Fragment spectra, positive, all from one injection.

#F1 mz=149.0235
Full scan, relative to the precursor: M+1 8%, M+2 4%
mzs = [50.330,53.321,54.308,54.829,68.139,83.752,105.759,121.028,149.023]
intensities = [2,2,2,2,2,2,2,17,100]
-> The ion is C8H5O3+. This scan alone may not settle the call. Observed at 2.9 min.
Peak assignments: 149.023: C8H5O3+ precursor; 121.028: C7H5O2+ loss of CO

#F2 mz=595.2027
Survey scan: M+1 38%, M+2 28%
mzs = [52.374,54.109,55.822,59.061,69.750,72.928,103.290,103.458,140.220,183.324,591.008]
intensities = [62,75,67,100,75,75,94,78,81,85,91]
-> Ion formula probably C28H28N8NaO6+. Much of the strong signal is not assigned to this ion. Observed at 3.3 min.

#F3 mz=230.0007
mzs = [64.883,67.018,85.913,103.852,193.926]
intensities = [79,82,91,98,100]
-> Likely inorganic or metal-containing ion. Observed at 2.2 min.

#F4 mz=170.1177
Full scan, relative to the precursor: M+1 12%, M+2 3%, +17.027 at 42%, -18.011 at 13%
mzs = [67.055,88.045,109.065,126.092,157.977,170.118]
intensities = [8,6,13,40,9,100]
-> Likely formula C9H15NO2 ([M+H]+, ion C9H16NO2+). Observed at 4.9 min.
Peak assignments: 170.118: C9H16NO2+ precursor; 126.092: C7H12NO+ loss of C2H4O; 109.065: C7H9O+ loss of C2H7NO; 67.055: C5H7+

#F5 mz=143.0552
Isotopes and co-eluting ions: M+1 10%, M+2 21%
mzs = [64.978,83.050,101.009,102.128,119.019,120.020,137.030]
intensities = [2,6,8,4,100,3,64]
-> Reads as magnesium adduct ion (MgC5H11O3+). Observed at 3.1 min.

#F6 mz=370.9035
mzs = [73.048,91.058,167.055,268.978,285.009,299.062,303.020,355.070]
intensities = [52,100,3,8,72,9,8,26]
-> Likely siloxane background ion. The spectrum may be mixed. Observed at 2.3 min.

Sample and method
Organism: Homo sapiens
Instrument: Thermo Scientific Q Exactive Orbitrap
Sample: material: cerebrospinal fluid; time: 1 month after transplantation; clinical group: secondary progressive multiple sclerosis; method: lipidomics positive mode; treatment: intracerebroventricular transplantation of allogeneic neural stem cells; time group: FU1
Data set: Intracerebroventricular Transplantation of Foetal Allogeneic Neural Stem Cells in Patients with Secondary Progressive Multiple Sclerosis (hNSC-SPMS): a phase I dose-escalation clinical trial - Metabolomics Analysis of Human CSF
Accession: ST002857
